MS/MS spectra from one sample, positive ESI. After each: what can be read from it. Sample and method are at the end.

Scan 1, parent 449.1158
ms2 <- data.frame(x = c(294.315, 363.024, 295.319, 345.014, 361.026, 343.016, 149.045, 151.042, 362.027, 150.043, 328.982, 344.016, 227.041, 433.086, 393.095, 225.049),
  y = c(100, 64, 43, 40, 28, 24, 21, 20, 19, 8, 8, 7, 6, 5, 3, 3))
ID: Reads as metal adduct ion. Confidence 0.57. Observed at 25.6 min.

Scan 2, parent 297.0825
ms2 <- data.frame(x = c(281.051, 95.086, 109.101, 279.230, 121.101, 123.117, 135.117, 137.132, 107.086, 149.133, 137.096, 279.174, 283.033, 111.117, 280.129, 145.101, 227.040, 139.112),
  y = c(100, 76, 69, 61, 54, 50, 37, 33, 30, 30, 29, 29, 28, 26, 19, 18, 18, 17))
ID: Fragments with one fitting formula: 145.101 C11H13+, 95.086 C7H11+. Observed at 26.1 min.

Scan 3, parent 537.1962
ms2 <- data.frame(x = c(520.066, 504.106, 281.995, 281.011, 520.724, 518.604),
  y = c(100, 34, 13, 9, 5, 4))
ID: Reads as siloxane background ion. A better scan would help confirm this. Confidence 0.93. Observed at 25.7 min.

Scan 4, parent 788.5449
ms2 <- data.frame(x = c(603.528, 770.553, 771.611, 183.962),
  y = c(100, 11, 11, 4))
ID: Ion formula probably C42H79NO10P+. Confidence 0.66. Observed at 24.4 min.

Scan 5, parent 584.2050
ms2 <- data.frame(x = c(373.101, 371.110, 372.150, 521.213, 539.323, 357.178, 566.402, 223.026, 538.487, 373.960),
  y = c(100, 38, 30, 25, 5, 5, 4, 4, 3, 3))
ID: Candidate ion formulas, none certain: C29H34N3O8S+ (score 0.12, explains 76%). Observed at 24.7 min.

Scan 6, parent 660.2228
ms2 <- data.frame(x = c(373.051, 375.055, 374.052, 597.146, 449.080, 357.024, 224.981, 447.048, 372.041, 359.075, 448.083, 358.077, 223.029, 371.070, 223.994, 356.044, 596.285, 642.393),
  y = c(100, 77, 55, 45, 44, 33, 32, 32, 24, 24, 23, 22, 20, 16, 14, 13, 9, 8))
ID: No annotation. Observed at 28.4 min.

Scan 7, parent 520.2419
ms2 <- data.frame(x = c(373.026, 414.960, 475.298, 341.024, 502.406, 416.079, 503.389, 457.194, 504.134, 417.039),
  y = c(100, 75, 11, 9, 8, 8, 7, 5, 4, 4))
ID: Reads as siloxane background ion. A better scan would help confirm this. Confidence 0.93. Observed at 29.1 min.

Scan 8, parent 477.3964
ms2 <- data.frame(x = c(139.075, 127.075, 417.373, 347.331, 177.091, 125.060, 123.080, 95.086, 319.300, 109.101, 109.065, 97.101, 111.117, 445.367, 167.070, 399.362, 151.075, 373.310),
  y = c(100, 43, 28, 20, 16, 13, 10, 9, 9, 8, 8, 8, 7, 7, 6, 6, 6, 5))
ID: Fragments with one fitting formula: 127.075 C7H11O2+, 125.060 C7H9O2+, 123.080 C8H11O+, 111.117 C8H15+, 109.101 C8H13+, 109.065 C7H9O+, 97.101 C7H13+, 95.086 C7H11+. Candidate ion formulas, none certain: C27H57O4S+ (score 0.09, explains 78%). Observed at 29.5 min.

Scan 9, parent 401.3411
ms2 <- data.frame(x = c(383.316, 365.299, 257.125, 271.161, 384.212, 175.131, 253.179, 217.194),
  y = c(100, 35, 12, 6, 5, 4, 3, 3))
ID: Ion formula C27H45O2+; adduct and structure open. A better scan would help confirm this. Some main peaks are unassigned, so the spectrum may be mixed. Observed at 29.3 min.

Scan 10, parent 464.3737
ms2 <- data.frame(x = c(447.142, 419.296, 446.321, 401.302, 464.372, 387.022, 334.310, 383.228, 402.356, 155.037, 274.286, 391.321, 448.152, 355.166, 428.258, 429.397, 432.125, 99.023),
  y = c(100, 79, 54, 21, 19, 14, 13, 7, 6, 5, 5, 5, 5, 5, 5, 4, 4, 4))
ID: Ion formula probably C28H50NO4+. A better scan would help confirm this. Some main peaks are unassigned, so the spectrum may be mixed. Observed at 30.1 min.

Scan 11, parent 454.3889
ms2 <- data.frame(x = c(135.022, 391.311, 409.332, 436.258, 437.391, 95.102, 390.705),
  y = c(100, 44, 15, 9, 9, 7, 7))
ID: Ion formula probably C27H52NO4+. Observed at 27.6 min.

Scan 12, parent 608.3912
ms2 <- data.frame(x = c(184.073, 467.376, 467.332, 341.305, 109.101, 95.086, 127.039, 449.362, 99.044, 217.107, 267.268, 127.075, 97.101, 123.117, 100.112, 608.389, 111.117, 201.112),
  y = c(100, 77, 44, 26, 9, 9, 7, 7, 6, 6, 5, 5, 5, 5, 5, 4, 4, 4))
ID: Ion formula probably C30H59NO9P+. Confidence 0.84. Observed at 24.4 min.
Annotated peaks: 95.086 C7H11+; 97.101 C7H13+; 99.044 C5H7O2+; 100.112 C6H14N+; 109.101 C8H13+; 111.117 C8H15+; 123.117 C9H15+; 127.039 C6H7O3+; 127.075 C7H11O2+; 184.073 C5H15NO4P+; 217.107 C10H17O5+; 267.268 C18H35O+; 341.305 C21H41O3+; 449.362 C28H49O4+; 608.389 C30H59NO9P+ precursor

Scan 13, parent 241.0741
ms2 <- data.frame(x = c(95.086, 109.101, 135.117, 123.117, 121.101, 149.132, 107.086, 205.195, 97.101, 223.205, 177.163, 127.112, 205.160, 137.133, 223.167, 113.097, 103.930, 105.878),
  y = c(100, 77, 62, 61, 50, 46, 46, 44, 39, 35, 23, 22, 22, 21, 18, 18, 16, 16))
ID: Fragments with one fitting formula: 121.101 C9H13+, 109.101 C8H13+, 107.086 C8H11+, 97.101 C7H13+, 95.086 C7H11+. Observed at 29.1 min.

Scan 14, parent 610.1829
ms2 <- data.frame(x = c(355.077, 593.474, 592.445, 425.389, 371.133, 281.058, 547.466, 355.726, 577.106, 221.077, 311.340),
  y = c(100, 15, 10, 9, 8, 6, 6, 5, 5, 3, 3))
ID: Reads as siloxane background ion. A better scan would help confirm this. Confidence 0.93. Observed at 27.9 min.

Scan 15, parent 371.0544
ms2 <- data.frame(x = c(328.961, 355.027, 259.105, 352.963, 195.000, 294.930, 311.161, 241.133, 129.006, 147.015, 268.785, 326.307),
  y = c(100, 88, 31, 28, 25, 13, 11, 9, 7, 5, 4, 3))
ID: Reads as metal adduct ion. A better scan would help confirm this. Confidence 0.75. Observed at 29.9 min.

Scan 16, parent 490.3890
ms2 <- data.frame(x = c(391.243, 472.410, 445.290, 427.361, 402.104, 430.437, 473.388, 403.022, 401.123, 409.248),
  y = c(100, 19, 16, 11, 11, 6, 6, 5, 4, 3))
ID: Ion formula probably C30H52NO4+. Some main peaks are unassigned, so the spectrum may be mixed. Observed at 30.1 min.

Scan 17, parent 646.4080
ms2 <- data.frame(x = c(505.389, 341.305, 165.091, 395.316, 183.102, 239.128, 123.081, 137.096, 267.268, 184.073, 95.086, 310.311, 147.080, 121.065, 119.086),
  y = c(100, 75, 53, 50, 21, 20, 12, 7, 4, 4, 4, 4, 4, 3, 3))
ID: Ion formula probably C33H61NO9P+. Confidence 0.77. Observed at 25.2 min.
Annotated peaks: 123.081 C8H11O+; 137.096 C9H13O+; 165.091 C10H13O2+; 183.102 C10H15O3+; 184.073 C5H15NO4P+; 239.128 C13H19O4+; 267.268 C18H35O+; 341.305 C21H41O3+; 395.316 C24H43O4+; 505.389 C31H53O5+

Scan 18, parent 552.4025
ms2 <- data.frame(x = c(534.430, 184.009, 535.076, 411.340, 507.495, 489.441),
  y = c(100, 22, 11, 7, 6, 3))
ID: Ion formula C28H59NO7P+; adduct and structure open. A better scan would help confirm this. Some main peaks are unassigned, so the spectrum may be mixed. Observed at 28.2 min.

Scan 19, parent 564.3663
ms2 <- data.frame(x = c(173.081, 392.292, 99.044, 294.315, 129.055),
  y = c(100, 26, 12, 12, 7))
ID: C28H55NO8P+; most likely C28H54NO8P as [M+H]+. No structure assigned. Confidence 0.88. Observed at 24.8 min.
Annotated peaks: 99.044 C5H7O2+; 129.055 C6H9O3+; 173.081 C8H13O4+; 294.315 C20H40N+; 392.292 C20H43NO4P+

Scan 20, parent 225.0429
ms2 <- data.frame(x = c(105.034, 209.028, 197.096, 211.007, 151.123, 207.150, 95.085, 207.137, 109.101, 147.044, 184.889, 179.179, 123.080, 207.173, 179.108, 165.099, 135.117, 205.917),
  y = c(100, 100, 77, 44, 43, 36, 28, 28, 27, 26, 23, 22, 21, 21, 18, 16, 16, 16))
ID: No confident match or formula. Observed at 25.8 min.

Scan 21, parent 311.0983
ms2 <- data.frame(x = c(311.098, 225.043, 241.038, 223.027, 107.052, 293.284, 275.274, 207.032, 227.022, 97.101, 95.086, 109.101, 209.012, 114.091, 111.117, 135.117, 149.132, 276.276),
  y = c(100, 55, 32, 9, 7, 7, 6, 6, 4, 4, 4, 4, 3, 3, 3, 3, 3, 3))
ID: Reads as siloxane background ion. Confidence 0.95. Observed at 28.1 min.

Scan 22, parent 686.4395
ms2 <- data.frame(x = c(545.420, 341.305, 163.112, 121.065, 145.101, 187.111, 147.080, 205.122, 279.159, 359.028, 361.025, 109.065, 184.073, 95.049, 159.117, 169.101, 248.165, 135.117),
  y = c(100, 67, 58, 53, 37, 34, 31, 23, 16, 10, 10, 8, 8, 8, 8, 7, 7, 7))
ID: Candidate ion formulas, none certain: C35H64N3O8S+ (score 0.54, explains 100%). Assuming C35H64N3O8S+: assigned ions: 545.420 C34H57O5+, 341.305 C21H41O3+, 279.159 C16H23O4+, 248.165 C15H22NO2+, 205.122 C13H17O2+, 187.111 C13H15O+, 169.101 C13H13+, 163.112 C11H15O+, 159.117 C12H15+, 147.080 C10H11O+, 145.101 C11H13+, 135.117 C10H15+, 121.065 C8H9O+, 109.065 C7H9O+, 95.049 C6H7O+. Observed at 28.0 min.

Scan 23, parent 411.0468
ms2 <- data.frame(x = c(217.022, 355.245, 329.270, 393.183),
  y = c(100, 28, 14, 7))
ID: Candidate ion formulas, none certain: C18H21BrClN2O2+ (score 0.10, explains 34%). Observed at 30.0 min.

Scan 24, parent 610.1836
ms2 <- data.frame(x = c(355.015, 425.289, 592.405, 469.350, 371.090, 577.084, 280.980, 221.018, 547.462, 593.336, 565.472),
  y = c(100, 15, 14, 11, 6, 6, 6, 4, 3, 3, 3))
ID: Reads as siloxane background ion. A better scan would help confirm this. Confidence 0.93. Observed at 24.9 min.

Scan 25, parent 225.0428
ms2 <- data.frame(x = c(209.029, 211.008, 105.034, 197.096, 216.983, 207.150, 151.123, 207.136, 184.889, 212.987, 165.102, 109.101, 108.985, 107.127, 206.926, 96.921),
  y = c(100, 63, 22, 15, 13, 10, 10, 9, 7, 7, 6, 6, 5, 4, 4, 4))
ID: Unassigned. Observed at 29.0 min.

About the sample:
Source: Mus musculus
Acquired on: LTQ Orbitrap Velos Pro
Study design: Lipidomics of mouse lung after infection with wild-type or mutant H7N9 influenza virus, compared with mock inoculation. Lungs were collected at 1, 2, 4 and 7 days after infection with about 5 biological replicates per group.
Method: lipidomics LC-MS/MS positive mode, LTQ Orbitrap Velos Pro
Time: 4 days
Material: lung
Data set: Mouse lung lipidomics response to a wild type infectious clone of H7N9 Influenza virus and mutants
Tags: omics, lipidomics, H7N9
